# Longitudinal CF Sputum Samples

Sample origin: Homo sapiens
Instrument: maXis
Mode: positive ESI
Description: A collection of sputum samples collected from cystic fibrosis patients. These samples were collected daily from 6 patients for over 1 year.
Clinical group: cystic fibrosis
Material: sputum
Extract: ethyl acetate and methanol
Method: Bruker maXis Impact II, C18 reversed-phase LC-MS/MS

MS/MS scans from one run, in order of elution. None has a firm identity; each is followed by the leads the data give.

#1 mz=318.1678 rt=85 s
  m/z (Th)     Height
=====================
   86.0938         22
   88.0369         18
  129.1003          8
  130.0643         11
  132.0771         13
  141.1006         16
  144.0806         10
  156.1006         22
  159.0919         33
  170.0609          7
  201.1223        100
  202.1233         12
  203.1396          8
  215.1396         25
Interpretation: Low-mass fragments fit 144.0806 C10H10N+, 130.0643 C9H8N+.

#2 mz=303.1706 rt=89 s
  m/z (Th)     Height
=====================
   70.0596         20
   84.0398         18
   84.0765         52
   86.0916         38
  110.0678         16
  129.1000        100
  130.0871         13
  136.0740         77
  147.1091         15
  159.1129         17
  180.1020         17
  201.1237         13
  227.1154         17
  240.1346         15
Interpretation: Ion formula probably C17H23N2O3+. This spectrum alone may not be enough to confirm it. Much of the strong signal is not assigned to this ion.

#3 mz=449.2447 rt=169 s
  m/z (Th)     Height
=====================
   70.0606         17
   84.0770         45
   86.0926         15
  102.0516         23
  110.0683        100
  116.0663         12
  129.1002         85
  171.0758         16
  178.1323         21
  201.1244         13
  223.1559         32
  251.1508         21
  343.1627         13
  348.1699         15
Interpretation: Low-mass fragments fit 171.0758 C7H11N2O3+.
